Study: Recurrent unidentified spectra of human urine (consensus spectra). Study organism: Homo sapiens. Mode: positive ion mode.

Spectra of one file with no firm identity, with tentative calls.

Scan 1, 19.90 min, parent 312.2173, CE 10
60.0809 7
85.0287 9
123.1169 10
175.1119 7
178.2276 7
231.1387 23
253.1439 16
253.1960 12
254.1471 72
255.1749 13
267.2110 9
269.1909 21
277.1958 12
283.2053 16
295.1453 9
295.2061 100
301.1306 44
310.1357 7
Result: Precursor loses C3H9N to 253.1439. Fragments: 253.1439 C14H21O4+, 231.1387 C15H19O2+, 123.1169 C9H15+, 85.0287 C4H5O2+. Best ion formula, uncertain: C17H30NO4+. Much of the strong signal is not assigned to this ion.

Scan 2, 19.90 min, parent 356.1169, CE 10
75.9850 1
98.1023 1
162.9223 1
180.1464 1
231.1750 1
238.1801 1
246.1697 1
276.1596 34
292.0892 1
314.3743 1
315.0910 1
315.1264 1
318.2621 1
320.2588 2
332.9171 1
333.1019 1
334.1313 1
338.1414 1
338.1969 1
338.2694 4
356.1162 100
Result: Precursor loses SO3 to 276.1596. Likely formula C16H21NO6S ([M+H]+, ion C16H22NO6S+). This scan alone may not settle the call. Confidence 0.90.

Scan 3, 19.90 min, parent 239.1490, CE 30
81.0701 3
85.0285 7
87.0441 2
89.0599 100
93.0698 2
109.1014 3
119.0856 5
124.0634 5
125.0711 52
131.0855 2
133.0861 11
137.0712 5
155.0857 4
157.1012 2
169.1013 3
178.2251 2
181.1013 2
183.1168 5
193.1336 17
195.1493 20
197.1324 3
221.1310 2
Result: Assigned ions: 133.0861 C6H13O3+, 89.0599 C4H9O2+, 85.0285 C4H5O2+. Tentatively pentaethylene glycol, OCCOCCOCCOCCOCCO or a related isomer (C10H22O6, [M+H]+). Confidence 0.63.
Ranked candidates for C10H22O6 [M+H]+: pentaethylene glycol, OCCOCCOCCOCCOCCO, p=0.43 | none of these, p=0.57

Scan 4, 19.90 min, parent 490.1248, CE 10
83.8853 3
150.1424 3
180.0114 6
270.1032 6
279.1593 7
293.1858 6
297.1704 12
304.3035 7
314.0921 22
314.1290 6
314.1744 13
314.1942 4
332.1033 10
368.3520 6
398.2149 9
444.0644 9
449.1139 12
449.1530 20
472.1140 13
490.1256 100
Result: Precursor loses H2O to 472.1140, C6H8O6 to 314.0921. Formula: undetermined. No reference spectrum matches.

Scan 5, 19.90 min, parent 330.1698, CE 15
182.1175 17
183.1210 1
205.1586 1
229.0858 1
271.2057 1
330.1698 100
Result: Assigned ions: 205.1586 C14H21O+, 182.1175 C10H16NO2+. Tentatively Methylecgonine cinnamate, COC(=O)C1C(OC(=O)C=Cc2ccccc2)CC2CCC1N2C (C19H23NO4, [M+H]+). Confidence 0.69.
Ranked candidates for C19H23NO4 [M+H]+: Methylecgonine cinnamate, COC(=O)C1C(OC(=O)C=Cc2ccccc2)CC2CCC1N2C, p=0.69 | none of these, p=0.31

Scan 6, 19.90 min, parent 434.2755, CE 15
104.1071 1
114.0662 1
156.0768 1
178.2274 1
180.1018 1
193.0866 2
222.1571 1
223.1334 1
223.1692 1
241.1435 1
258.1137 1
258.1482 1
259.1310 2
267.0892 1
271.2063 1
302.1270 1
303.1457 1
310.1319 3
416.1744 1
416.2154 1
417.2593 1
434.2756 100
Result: By mass alone: 156.0768 C6H10N3O2+, 114.0662 C4H8N3O+, 104.1071 C5H14NO+. Often a marker: 104.1071 (choline); isomers are possible. Formula: undetermined. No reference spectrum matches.

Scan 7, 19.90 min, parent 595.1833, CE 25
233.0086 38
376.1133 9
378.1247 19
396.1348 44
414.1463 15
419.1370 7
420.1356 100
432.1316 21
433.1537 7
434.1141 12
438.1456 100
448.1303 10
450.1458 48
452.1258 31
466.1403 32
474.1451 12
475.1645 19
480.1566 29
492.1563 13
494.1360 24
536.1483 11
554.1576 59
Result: Precursor loses C5H7NO3 to 466.1403. Ranked ion formulas (unconfirmed): C32H27N4O8+ 0.10. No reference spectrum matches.

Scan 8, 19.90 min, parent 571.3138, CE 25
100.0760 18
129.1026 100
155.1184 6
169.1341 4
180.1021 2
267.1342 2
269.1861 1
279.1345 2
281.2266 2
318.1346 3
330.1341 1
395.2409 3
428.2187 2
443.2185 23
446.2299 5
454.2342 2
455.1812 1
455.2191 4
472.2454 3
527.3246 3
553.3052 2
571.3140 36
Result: By mass alone: 155.1184 C8H15N2O+, 129.1026 C6H13N2O+, 100.0760 C5H10NO+. Ranked ion formulas (unconfirmed): C30H43N4O7+ 0.58. Top candidate: [M+H]+ of C30H42N4O7. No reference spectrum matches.
